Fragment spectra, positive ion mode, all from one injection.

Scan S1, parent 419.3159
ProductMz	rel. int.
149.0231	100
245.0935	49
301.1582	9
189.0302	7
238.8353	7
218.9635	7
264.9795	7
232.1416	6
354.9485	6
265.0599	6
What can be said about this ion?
Tentative composition C26H43O4+. Class: Benzene and substituted derivatives. This scan alone may not settle the call. Confidence 0.82. Eluted at 524 s.
Peaks: 149.0231 = C8H5O3+

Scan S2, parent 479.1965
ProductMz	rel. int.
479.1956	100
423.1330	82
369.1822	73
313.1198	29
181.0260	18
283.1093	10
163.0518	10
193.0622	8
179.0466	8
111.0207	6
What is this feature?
Tentative composition C21H37O8P2+. Confidence 0.61. Eluted at 526 s.
Peaks: 479.1956 = precursor; 423.1330 = C17H29O8P2+ (C4H8 lost); 369.1822 = C19H30O5P+ (C2H7O3P lost); 313.1198 = C15H22O5P+ (C6H15O3P lost); 283.1093 = C14H20O4P+ (C7H17O4P lost); 193.0622 = C7H14O4P+; 181.0260 = C5H10O5P+; 179.0466 = C6H12O4P+; 163.0518 = C6H12O3P+; 111.0207 = C2H8O3P+

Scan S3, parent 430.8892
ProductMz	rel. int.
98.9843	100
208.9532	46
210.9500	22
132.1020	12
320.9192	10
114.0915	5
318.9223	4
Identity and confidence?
Reads as inorganic or metal-containing ion. Confidence 0.80. Eluted at 530 s.

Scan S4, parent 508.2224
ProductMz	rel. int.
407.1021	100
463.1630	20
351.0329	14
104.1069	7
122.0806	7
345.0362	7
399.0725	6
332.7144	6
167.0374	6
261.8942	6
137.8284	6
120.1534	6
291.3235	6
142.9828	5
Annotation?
Losses from the precursor: C2H7N to 463.1630. Fragments with one fitting formula: 122.0806 C4H12NO3+, 104.1069 C5H14NO+. Eluted at 537 s.

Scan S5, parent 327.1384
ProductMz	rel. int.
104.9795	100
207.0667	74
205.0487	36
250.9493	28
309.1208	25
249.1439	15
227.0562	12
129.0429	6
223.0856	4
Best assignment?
The ion is C23H19O2+. This scan alone may not settle the call. Some main peaks are unassigned, so the spectrum may be mixed. Eluted at 548 s.

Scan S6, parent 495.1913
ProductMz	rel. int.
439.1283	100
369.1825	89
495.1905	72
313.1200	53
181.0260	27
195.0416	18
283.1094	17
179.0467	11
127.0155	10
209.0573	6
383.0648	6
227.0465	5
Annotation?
Losses from the precursor: C4H8 to 439.1283. Tentative formulas, best first: C21H37O9P2+ (score 0.83, explains 100%). If right, neutral C21H36O9P2, [M+H]+. Under C21H37O9P2+: fragment formulas: 439.1283 C17H29O9P2+, 383.0648 C13H21O9P2+, 369.1825 C19H30O5P+, 313.1200 C15H22O5P+, 283.1094 C14H20O4P+, 227.0465 C10H12O4P+, 209.0573 C7H14O5P+, 195.0416 C6H12O5P+, 181.0260 C5H10O5P+, 179.0467 C6H12O4P+, 127.0155 C2H8O4P+. Eluted at 549 s.

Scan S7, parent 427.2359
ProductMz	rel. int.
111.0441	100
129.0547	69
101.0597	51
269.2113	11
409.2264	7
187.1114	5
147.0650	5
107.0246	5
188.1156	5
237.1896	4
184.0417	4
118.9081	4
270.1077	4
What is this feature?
Fragments with one fitting formula: 129.0547 C6H9O3+, 111.0441 C6H7O2+, 101.0597 C5H9O2+. Tentative formulas, best first: C21H36N2O5P+ (score 0.12, explains 74%). Eluted at 557 s.

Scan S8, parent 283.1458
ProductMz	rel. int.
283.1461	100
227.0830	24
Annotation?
Losses from the precursor: C4H8 to 227.0830. Tentative formulas, best first: C16H24ClO2+ (score 0.16, explains 90%); C15H24O3P+ (score 0.15, explains 90%). Eluted at 558 s.

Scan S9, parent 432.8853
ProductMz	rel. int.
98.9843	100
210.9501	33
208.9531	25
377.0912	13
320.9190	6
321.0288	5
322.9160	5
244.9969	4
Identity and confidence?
Reads as inorganic or metal-containing ion. Confidence 0.80. Eluted at 559 s.

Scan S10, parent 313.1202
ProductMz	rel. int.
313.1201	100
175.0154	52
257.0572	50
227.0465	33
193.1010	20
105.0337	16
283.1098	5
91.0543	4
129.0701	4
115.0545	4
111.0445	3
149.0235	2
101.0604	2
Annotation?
Losses from the precursor: C4H8 to 257.0572. Tentative formulas, best first: C15H22O5P+ (score 0.51, explains 83%); C16H22ClO4+ (score 0.34, explains 91%); C20H18NaO2+ (score 0.08, explains 84%). If right, neutral C15H21O5P, [M+H]+. Under C15H22O5P+: fragment formulas: 283.1098 C14H20O4P+, 257.0572 C11H14O5P+, 227.0465 C10H12O4P+, 175.0154 C6H8O4P+, 129.0701 C10H9+, 115.0545 C9H7+, 111.0445 C6H7O2+, 105.0337 C7H5O+, 101.0604 C5H9O2+, 91.0543 C7H7+. Eluted at 565 s.

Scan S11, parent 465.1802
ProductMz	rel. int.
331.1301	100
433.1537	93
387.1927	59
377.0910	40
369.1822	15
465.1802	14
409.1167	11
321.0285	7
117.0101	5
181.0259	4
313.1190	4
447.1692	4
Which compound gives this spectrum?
Losses from the precursor: CH4O to 433.1537, C4H8 to 409.1167. Tentative formulas, best first: C20H35O8P2+ (score 0.65, explains 98%). If right, neutral C20H34O8P2, [M+H]+. Under C20H35O8P2+: assigned ions: 447.1692 C20H33O7P2+, 433.1537 C19H31O7P2+, 409.1167 C16H27O8P2+, 377.0910 C15H23O7P2+, 369.1822 C19H30O5P+, 321.0285 C11H15O7P2+, 313.1190 C15H22O5P+, 181.0259 C5H10O5P+. Eluted at 566 s.

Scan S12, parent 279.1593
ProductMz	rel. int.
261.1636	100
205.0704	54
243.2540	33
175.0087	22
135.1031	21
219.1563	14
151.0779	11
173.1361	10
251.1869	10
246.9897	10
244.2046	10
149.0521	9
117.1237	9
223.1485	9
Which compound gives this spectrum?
Tentative composition C16H23O4+. This scan alone may not settle the call. Some main peaks are unassigned, so the spectrum may be mixed. Eluted at 569 s.

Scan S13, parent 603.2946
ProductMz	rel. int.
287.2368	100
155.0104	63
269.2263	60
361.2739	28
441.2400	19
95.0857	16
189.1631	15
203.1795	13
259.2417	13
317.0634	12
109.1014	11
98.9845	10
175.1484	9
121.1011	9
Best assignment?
Tentative composition C29H48O11P+. Confidence 0.69. Eluted at 575 s.
Peaks: 441.2400 = C23H38O6P+ (C6H10O5 lost); 361.2739 = C23H37O3+; 317.0634 = C9H18O10P+; 287.2368 = C20H31O+; 269.2263 = C20H29+; 259.2417 = C19H31+; 203.1795 = C15H23+; 189.1631 = C14H21+; 175.1484 = C13H19+; 155.0104 = C3H8O5P+; 121.1011 = C9H13+; 109.1014 = C8H13+; 98.9845 = H4O4P+; 95.0857 = C7H11+

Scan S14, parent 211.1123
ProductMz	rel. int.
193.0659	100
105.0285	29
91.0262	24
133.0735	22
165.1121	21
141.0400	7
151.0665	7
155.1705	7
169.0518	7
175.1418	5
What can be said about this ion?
The ion is C15H15O+. This scan alone may not settle the call. Some main peaks are unassigned, so the spectrum may be mixed. Eluted at 579 s.

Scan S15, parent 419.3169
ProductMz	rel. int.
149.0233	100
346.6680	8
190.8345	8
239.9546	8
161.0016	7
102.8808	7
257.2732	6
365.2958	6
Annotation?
Tentative composition C26H43O4+. Class: Benzene and substituted derivatives. Confidence 0.63. Eluted at 584 s.
Peaks: 149.0233 = C8H5O3+
Candidates for C26H42O4 [M+H]+, with the chance of each: Diisononyl phthalate, CC(C)CCCCCCOC(=O)c1ccccc1C(=O)OCCCCCCC(C)C (0.15); none of these (0.85)

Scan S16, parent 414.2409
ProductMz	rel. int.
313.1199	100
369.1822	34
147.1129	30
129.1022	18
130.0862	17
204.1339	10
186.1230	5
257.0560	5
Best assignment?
Losses from the precursor: C2H7N to 369.1822. Fragments with one fitting formula: 147.1129 C6H15N2O2+, 130.0862 C6H12NO2+, 129.1022 C6H13N2O+. Eluted at 596 s.

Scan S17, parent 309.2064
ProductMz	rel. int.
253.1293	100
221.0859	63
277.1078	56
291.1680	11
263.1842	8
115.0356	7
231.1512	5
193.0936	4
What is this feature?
The ion is C18H29O4+. This scan alone may not settle the call. Some main peaks are unassigned, so the spectrum may be mixed. Eluted at 605 s.

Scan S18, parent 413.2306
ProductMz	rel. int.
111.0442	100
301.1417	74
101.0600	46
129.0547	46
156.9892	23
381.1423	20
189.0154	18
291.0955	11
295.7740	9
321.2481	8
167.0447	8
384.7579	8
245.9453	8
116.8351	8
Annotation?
Tentative formulas, best first: C18H38O8P+ (score 0.57, explains 56%). If right, neutral C18H37O8P, [M+H]+. Under C18H38O8P+: fragments: 301.1417 C11H26O7P+, 189.0154 C3H10O7P+, 156.9892 C2H6O6P+, 129.0547 C6H9O3+, 111.0442 C6H7O2+, 101.0600 C5H9O2+. Eluted at 614 s.

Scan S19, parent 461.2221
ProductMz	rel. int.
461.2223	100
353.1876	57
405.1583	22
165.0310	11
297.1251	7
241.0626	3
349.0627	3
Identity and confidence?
Losses from the precursor: C4H8 to 405.1583. Tentative formulas, best first: C22H39O6P2+ (score 0.37, explains 94%). Eluted at 615 s.

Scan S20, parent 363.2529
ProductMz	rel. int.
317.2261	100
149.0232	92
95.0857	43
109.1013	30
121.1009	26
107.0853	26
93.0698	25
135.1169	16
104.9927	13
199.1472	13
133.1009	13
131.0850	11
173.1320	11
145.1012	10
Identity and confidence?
Ion C22H35O4+, likely [M+H]+ of C22H34O4; structure open. Confidence 0.71. Eluted at 616 s.
Peaks: 199.1472 = C15H19+ (C7H16O4 lost); 173.1320 = C13H17+ (C9H18O4 lost); 149.0232 = C8H5O3+; 145.1012 = C11H13+; 135.1169 = C10H15+; 133.1009 = C10H13+; 131.0850 = C10H11+; 121.1009 = C9H13+; 109.1013 = C8H13+; 107.0853 = C8H11+; 95.0857 = C7H11+; 93.0698 = C7H9+
Candidates for C22H34O4 [M+H]+, with the chance of each: CC(=O)OC1CCC2C(CCC3C2CCC2(C)C(OC(C)=O)CCC32)C1 (0.15); CCOC(=O)OC1CCC2C3CCC4CC(O)C=CC4(C)C3CCC12C (0.06); CC(=O)OC1CCC2(C)C(CCC3C2CCC2(C)C(C(=O)O)CCC32)C1 (0.05); COC(=O)OC1CCC2C3CCC4CC(OC)C=CC4(C)C3CCC12C (0.05); none of these (0.69)

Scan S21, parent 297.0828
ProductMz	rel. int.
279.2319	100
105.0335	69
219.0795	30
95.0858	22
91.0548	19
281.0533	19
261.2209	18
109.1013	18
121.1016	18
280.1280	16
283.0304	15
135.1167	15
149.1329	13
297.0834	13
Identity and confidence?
Fragments with one fitting formula: 95.0858 C7H11+, 91.0548 C7H7+. Possible markers: 91.0548 (benzyl or tropylium). Eluted at 618 s.

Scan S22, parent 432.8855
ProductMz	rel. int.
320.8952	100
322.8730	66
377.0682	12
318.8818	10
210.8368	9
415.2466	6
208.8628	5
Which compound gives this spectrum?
Reads as inorganic or metal-containing ion. This scan alone may not settle the call. Confidence 0.78. Eluted at 626 s.

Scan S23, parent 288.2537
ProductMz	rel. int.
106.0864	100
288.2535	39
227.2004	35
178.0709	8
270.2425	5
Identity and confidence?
Likely Lauryl diethanolamide, CCCCCCCCCCCC(=O)N(CCO)CCO or a close isomer (C16H33NO3, [M+H]+). Confidence 0.83. Eluted at 626 s.
Peaks: 288.2535 = precursor; 270.2425 = C16H32NO2+ (H2O lost); 227.2004 = C14H27O2+ (C2H7NO lost); 106.0864 = C4H12NO2+ (C12H22O lost)
Candidates for C16H33NO3 [M+H]+, with the chance of each: Lauryl diethanolamide, CCCCCCCCCCCC(=O)N(CCO)CCO (0.43); none of these (0.57)

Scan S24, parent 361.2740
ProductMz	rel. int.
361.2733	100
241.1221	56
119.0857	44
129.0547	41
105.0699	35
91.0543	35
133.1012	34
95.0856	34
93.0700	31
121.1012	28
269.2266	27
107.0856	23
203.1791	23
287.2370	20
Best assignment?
The ion is C23H37O3+. Confidence 1.00. Eluted at 629 s.
Peaks: 361.2733 = precursor; 287.2370 = C20H31O+ (C3H6O2 lost); 269.2266 = C20H29+ (C3H8O3 lost); 203.1791 = C15H23+ (C8H14O3 lost); 133.1012 = C10H13+; 129.0547 = C6H9O3+; 121.1012 = C9H13+; 119.0857 = C9H11+; 107.0856 = C8H11+; 105.0699 = C8H9+; 95.0856 = C7H11+; 93.0700 = C7H9+; 91.0543 = C7H7+

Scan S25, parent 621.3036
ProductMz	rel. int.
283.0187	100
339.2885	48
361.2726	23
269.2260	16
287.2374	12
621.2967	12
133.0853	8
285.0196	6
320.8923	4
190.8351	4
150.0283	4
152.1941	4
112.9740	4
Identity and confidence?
The ion is C29H50O12P+. Eluted at 630 s.

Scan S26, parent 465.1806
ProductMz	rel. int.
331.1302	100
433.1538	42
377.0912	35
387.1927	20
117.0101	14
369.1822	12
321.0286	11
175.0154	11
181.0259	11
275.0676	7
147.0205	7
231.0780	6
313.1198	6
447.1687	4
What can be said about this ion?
Losses from the precursor: CH4O to 433.1538. Tentative formulas, best first: C20H35O8P2+ (score 0.65, explains 100%). If right, neutral C20H34O8P2, [M+H]+. Under C20H35O8P2+: assigned ions: 447.1687 C20H33O7P2+, 433.1538 C19H31O7P2+, 377.0912 C15H23O7P2+, 369.1822 C19H30O5P+, 321.0286 C11H15O7P2+, 313.1198 C15H22O5P+, 231.0780 C10H16O4P+, 181.0259 C5H10O5P+, 175.0154 C6H8O4P+, 147.0205 C5H8O3P+. Eluted at 633 s.

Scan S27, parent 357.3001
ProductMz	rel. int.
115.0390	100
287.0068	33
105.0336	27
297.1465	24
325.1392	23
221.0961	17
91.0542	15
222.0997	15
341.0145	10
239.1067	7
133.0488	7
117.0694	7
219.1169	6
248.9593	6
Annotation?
Fragments with one fitting formula: 117.0694 C9H9+, 115.0390 C5H7O3+, 91.0542 C7H7+. Eluted at 634 s.

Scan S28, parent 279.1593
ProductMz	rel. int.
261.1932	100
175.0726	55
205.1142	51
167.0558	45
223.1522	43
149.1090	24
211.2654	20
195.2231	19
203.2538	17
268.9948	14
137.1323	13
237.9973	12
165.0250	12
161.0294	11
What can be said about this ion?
Tentative composition C16H23O4+. This scan alone may not settle the call. Some main peaks are unassigned, so the spectrum may be mixed. Eluted at 650 s.

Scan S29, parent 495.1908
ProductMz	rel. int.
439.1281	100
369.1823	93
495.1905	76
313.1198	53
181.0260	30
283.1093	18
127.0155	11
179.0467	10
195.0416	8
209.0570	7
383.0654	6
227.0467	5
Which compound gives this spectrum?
Losses from the precursor: C4H8 to 439.1281. Tentative formulas, best first: C21H37O9P2+ (score 0.71, explains 100%). If right, neutral C21H36O9P2, [M+H]+. Under C21H37O9P2+: assigned ions: 439.1281 C17H29O9P2+, 383.0654 C13H21O9P2+, 369.1823 C19H30O5P+, 313.1198 C15H22O5P+, 283.1093 C14H20O4P+, 227.0467 C10H12O4P+, 209.0570 C7H14O5P+, 195.0416 C6H12O5P+, 181.0260 C5H10O5P+, 179.0467 C6H12O4P+, 127.0155 C2H8O4P+. Eluted at 653 s.

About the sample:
Source: Homo sapiens
MS platform: LTQ Orbitrap Velos
Study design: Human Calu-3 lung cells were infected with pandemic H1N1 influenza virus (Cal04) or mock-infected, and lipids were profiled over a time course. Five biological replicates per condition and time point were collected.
Sample: method: lipidomics LC-MS/MS, positive mode, C18 column, LTQ Orbitrap Velos; extract: MPLEx chloroform/methanol, organic phase (lipids); strain: Calu-3; treatment: mock infection; material: cultured lung cells, lipid extract; time: 36 h
Title: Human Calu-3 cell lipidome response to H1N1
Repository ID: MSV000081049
